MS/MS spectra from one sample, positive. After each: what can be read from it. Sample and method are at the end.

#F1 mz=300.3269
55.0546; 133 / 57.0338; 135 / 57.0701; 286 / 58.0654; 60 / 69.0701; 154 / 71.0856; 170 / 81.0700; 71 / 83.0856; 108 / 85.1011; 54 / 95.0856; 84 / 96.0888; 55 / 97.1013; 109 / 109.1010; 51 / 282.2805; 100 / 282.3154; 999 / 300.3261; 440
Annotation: Tentatively the lipid SPB 19:0;O (C19H41NO, [M+H]+). Observed at 418 s.
Peaks:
300.3261: C19H42NO+ precursor
282.3154: C19H40N+ (H2O lost)
109.1010: C8H13+
97.1013: C7H13+
95.0856: C7H11+
85.1011: C6H13+
83.0856: C6H11+
81.0700: C6H9+
71.0856: C5H11+
69.0701: C5H9+
58.0654: C3H8N+
57.0701: C4H9+
57.0338: C3H5O+
55.0546: C4H7+

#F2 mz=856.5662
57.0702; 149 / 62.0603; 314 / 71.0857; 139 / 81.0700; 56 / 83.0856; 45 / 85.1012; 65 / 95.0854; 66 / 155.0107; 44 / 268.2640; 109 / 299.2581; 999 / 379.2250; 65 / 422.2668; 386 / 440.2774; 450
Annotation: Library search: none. Formula: undetermined. By mass alone: 95.0854 C7H11+, 85.1012 C6H13+, 81.0700 C6H9+, 71.0857 C5H11+, 62.0603 C2H8NO+, 57.0702 C4H9+. Observed at 428 s.

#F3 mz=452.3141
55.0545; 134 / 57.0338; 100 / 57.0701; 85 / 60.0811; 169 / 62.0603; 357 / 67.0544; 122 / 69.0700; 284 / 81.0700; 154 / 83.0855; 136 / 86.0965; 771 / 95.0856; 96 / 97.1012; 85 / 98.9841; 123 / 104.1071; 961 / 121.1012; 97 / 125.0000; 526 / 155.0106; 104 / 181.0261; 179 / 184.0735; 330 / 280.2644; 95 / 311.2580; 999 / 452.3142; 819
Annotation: Tentatively the lipid LPC O-14:1 (C22H46NO6P, [M+H]+). Observed at 420 s.
Peaks:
452.3142: C22H47NO6P+ precursor
311.2580: C19H35O3+
280.2644: C18H34NO+
184.0735: C5H15NO4P+
181.0261: C5H10O5P+
155.0106: C3H8O5P+
125.0000: C2H6O4P+
121.1012: C9H13+
104.1071: C5H14NO+
98.9841: H4O4P+
97.1012: C7H13+
95.0856: C7H11+
86.0965: C5H12N+
83.0855: C6H11+
81.0700: C6H9+
69.0700: C5H9+
67.0544: C5H7+
62.0603: C2H8NO+
60.0811: C3H10N+
57.0701: C4H9+
57.0338: C3H5O+
55.0545: C4H7+

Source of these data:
Organism or sample type: Mus musculus
MS platform: Q Exactive
Study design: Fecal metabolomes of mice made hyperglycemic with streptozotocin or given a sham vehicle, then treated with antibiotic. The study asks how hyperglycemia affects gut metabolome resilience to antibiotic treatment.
Strain: C57BL/6J
Material: feces
Method: Q Exactive
Study: Hyperglycemic Gut Antibiotic Resilience
Keywords: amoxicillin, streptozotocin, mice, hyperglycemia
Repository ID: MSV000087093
